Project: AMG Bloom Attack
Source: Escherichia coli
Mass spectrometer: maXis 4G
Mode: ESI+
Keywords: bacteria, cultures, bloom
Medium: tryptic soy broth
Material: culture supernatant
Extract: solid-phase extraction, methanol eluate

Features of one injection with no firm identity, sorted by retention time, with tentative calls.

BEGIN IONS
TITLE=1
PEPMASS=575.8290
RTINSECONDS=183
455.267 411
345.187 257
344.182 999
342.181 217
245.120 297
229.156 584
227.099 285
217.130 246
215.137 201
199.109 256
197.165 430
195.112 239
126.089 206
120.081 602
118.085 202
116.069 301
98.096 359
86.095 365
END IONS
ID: Small ions: 120.081 C8H10N+, 118.085 C5H12NO2+, 116.069 C5H10NO2+, 98.096 C6H12N+, 86.095 C5H12N+. Possible markers: 120.081 (phenylalanine immonium), 86.095 (leucine or isoleucine immonium). No confident formula. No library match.

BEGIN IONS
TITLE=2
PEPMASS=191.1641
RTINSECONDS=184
173.130 33
173.049 39
168.031 44
164.141 51
156.139 52
151.157 57
149.060 38
148.089 36
144.059 65
135.099 44
118.101 47
117.091 258 C6H13O2+
117.066 41
116.112 34
115.111 999 C7H15O+
115.085 31
101.095 60 C6H13O+
77.059 363 C3H9O2+
END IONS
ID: Likely formula C10H22O3 ([M+H]+, ion C10H23O3+). Likely class: Organooxygen compounds. A better scan would help confirm this. Estimated probability 0.92.
Ranked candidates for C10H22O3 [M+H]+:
  1-(1-butoxypropan-2-yloxy)propan-2-ol, CCCCOCC(C)OCC(C)O, p=0.27
  something else, p=0.73

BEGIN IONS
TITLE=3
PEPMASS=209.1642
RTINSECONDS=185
209.165 999 C12H21N2O+ precursor
192.153 21
191.157 258
183.149 42 C10H19N2O+
179.148 33
154.105 32
153.103 371 C8H13N2O+
153.066 25
138.130 34
136.098 23
135.086 75
134.081 66
123.095 21
122.089 38
119.056 22
115.111 260 C7H15O+
110.059 31 C6H8NO+
86.094 76
END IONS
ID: Likely formula C12H20N2O ([M+H]+, ion C12H21N2O+). A better scan would help confirm this. Estimated probability 0.89.
Ranked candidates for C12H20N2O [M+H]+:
  [4-[butyl(methyl)amino]-6-methyl-3-pyridinyl]methanol, CCCCN(C)c1cc(C)ncc1CO, p=0.09
  Cc1cc(N(C)CC(C)C)c(CO)cn1, p=0.09
  something else, p=0.82

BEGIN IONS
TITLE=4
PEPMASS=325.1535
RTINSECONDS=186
325.153 127 C19H21N2O3+ precursor
323.142 92
276.173 99
244.128 79
207.112 48 C11H15N2O2+
185.158 29
182.116 29
179.114 86
179.086 150 C14H11+
178.086 999 C10H12NO2+
133.082 32
132.079 253 C9H10N+
130.059 55
122.088 30
120.079 413 C8H10N+
116.072 63
108.042 39
105.067 66
END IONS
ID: Likely formula C19H20N2O3 ([M+H]+, ion C19H21N2O3+). Estimated probability 0.88.
Ranked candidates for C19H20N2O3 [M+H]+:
  NC(Cc1ccccc1)C(=O)N1Cc2ccccc2CC1C(=O)O, p=0.48
  O=C(O)C(Cc1ccccc1)NC(=O)C1Cc2ccccc2CN1, p=0.14
  something else, p=0.38

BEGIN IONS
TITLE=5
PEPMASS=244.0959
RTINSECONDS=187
242.103 86
217.103 128
216.102 999 C13H14NO2+
213.132 106
198.092 535 C13H12NO+
198.067 106 C13H10O2+•
180.083 103
172.107 120
170.096 970 C12H12N+
168.076 130
154.076 135 C12H10+•
141.068 130
131.048 199 C9H7O+
120.081 162 C8H10N+
120.042 123
107.048 106 C7H7O+
105.070 228 C8H9+
98.060 179 C5H8NO+
END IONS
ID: Tentative composition C14H14NO3+. Estimated probability 0.80.

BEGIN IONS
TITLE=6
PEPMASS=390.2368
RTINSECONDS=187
390.240 601 C21H32N3O4+ precursor
382.700 175
345.192 168 C20H27NO4+•
278.156 197
277.153 876 C15H21N2O3+
273.161 508
245.138 310 C15H19NO2+•
244.130 398
233.130 349 C18H17+
230.099 178
188.143 999 C13H18N+
188.077 213
183.141 210
159.091 249 C10H11N2+
153.075 168
132.076 194 C4H10N3O2+
120.079 284 C8H10N+
116.071 230 C5H10NO2+
END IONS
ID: Tentative composition C21H32N3O4+. A better scan would help confirm this. Estimated probability 0.76.

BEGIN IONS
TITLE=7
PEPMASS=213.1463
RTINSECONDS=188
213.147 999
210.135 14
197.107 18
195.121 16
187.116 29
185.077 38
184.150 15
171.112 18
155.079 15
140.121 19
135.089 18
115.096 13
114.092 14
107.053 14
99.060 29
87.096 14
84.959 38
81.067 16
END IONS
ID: Tentative composition C10H22NaO3+. Another ion of the same compound would help confirm this.

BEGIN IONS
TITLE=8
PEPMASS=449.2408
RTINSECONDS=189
449.238 68 C22H33N4O6+ precursor
447.266 28
404.234 28
403.286 27
403.228 64
287.093 29
236.111 80
235.107 786 C12H15N2O3+
221.131 28
216.144 108
215.139 999 C10H19N2O3+
207.150 49
207.114 70
180.122 82
179.117 742 C10H15N2O+
169.132 66 C9H17N2O+
148.073 48
123.055 114 C6H7N2O+
END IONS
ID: Likely formula C22H32N4O6 ([M+H]+, ion C22H33N4O6+). Estimated probability 0.79.

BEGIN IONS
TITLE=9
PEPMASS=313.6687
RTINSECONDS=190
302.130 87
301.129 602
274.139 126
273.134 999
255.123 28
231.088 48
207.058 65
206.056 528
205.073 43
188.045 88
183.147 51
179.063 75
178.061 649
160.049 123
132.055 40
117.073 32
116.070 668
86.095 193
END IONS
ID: Small ions: 86.095 C5H12N+. Possible markers: 86.095 (leucine or isoleucine immonium). No confident formula. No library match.

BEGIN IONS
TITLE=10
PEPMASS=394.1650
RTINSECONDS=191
394.163 999 C23H24NO5+ precursor
392.232 285
376.153 130 C23H22NO4+
348.158 173 C22H22NO3+
334.145 668 C21H20NO3+
330.149 252 C22H20NO2+
317.137 127 C18H21O5+
316.129 510 C18H20O5+•
304.131 576 C20H18NO2+
292.128 175 C16H20O5+•
288.140 127
180.080 149 C13H10N+
168.080 236 C12H10N+
157.083 119
156.081 200 C11H10N+
155.072 145 C11H9N+•
103.038 257 C4H7O3+
91.053 122 C7H7+
END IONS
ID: Tentative composition C23H24NO5+. Estimated probability 0.68.

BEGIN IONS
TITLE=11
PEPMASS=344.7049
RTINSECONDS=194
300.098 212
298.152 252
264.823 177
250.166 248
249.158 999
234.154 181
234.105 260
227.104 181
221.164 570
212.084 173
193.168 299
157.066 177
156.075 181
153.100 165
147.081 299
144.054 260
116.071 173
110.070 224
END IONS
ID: No confident formula. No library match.

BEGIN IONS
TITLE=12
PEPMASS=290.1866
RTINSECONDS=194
290.186 999 C16H24N3O2+ precursor
288.171 81
262.194 65
249.139 49
248.139 594 C13H18N3O2+
247.133 49
223.155 39
205.081 57
204.075 94 C10H10N3O2+
176.082 52
168.052 62
164.084 38
148.088 58
136.076 33 C8H10NO+
135.054 46 C7H7N2O+
134.095 51 C9H12N+
116.071 31 C5H10NO2+
86.095 51 C5H12N+
END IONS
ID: Likely formula C16H23N3O2 ([M+H]+, ion C16H24N3O2+). Estimated probability 0.70.

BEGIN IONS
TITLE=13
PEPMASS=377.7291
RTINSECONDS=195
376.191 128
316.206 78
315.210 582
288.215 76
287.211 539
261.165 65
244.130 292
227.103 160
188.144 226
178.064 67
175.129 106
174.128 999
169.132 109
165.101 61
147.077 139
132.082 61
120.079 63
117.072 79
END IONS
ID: Small ions: 174.128 C12H16N+. No confident formula. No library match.

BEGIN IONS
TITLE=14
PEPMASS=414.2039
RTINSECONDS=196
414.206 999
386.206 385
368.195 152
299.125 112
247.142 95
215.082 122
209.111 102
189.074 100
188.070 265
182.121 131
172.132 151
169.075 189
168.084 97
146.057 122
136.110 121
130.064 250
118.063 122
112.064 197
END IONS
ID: Losses from the precursor: CO to 386.206, CH2O2 to 368.195. Small ions: 130.064 C9H8N+. Possible markers: 130.064 (indole methylene). No confident formula. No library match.

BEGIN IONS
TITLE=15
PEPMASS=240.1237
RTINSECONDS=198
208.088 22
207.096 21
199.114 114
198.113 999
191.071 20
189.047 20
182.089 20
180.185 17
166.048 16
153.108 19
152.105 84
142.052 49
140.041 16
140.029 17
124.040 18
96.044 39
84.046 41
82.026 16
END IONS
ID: Tentative composition C12H18NO4+. A better scan would help confirm this.

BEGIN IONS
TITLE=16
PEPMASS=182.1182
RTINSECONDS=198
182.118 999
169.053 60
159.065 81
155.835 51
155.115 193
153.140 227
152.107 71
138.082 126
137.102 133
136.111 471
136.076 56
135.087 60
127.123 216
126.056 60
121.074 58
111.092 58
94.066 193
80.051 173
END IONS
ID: Likely formula C10H15NO2 ([M+H]+, ion C10H16NO2+).

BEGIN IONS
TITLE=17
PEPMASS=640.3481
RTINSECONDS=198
525.284 198
413.202 155
412.199 537
360.193 239
327.211 142
326.209 726
316.150 135
315.144 504
288.156 187
287.151 999
263.140 84
229.157 129 C16H21O+
220.072 460
211.144 631 C11H19N2O2+
202.060 80 C10H8N3O2+
192.078 579 C11H12O3+•
183.150 427
116.070 149 C5H10NO2+
END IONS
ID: Likely formula C32H45N7O7 ([M+H]+, ion C32H46N7O7+). Likely class: Carboxylic acids and derivatives. Estimated probability 0.80.

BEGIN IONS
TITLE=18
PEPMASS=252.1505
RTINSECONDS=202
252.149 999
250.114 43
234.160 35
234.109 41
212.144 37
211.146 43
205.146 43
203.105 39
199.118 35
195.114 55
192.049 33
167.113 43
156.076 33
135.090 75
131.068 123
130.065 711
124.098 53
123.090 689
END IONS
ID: Tentative composition C16H18N3+. A better scan would help confirm this.

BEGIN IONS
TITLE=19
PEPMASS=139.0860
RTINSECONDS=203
139.085 999 C7H11N2O+ precursor
124.062 17
122.074 23
121.076 369 C7H9N2+
110.080 48
109.074 193
108.067 48 C6H8N2+•
107.060 22 C6H7N2+
106.055 16
96.066 35
83.062 33
82.063 19
81.059 19
80.047 17
END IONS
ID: Likely formula C7H10N2O ([M+H]+, ion C7H11N2O+). A better scan would help confirm this. Estimated probability 0.92.
Ranked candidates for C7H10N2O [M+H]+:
  2-(3-methylpyrazin-2-yl)ethanol, Cc1nccnc1CCO, p=0.14
  something else, p=0.86

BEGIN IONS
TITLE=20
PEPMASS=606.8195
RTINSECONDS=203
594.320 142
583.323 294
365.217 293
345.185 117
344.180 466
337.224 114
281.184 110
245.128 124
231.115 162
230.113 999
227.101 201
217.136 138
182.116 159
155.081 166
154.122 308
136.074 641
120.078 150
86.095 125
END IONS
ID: Small ions: 86.095 C5H12N+. No confident formula. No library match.

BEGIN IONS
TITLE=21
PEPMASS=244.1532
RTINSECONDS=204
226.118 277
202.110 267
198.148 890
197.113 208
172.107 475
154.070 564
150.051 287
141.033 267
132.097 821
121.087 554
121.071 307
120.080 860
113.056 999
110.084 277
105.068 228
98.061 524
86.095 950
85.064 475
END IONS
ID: Tentative composition C12H22NO4+. Some main peaks are unassigned, so the spectrum may be mixed.

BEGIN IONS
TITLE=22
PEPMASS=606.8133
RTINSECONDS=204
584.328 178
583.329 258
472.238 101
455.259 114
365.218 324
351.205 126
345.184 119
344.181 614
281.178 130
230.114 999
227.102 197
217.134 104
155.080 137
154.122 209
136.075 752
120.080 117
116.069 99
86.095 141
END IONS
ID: Small ions: 154.122 C9H16NO+, 120.080 C8H10N+, 116.069 C5H10NO2+. No confident formula. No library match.

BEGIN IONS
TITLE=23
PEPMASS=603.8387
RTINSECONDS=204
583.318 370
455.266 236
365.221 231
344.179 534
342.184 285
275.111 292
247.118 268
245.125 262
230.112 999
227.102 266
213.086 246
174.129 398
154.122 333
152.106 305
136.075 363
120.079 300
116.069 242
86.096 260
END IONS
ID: Small ions: 154.122 C9H16NO+, 86.096 C5H12N+. Possible markers: 86.096 (leucine or isoleucine immonium). No confident formula. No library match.

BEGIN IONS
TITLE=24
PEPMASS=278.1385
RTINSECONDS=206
278.139 53 C15H20NO4+ precursor
237.201 41
232.138 58
220.779 27
216.109 33
204.131 36
167.090 36
166.086 304 C9H12NO2+
166.043 30
149.053 35
132.012 26
122.029 30
121.086 90
120.080 999 C8H10N+
120.019 30
105.067 30
103.057 65
85.063 129 C5H9O+
END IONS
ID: Likely formula C15H19NO4 ([M+H]+, ion C15H20NO4+). A better scan would help confirm this. Estimated probability 0.76.

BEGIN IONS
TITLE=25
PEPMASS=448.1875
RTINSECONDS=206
448.187 270 C25H26N3O5+ precursor
421.192 67
420.193 91
319.143 183 C20H19N2O2+
317.111 107 C16H17N2O5+
273.138 87 C19H17N2+
243.116 60 C19H15+
189.075 119
188.071 999 C11H10NO2+
169.076 126 C11H9N2+
167.076 69
156.078 111
147.061 66
146.096 59 C10H12N+
146.059 280 C9H8NO+
144.081 156 C10H10N+
130.063 96
118.065 110 C8H8N+
END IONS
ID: Tentative composition C25H26N3O5+. A better scan would help confirm this. Estimated probability 0.80.
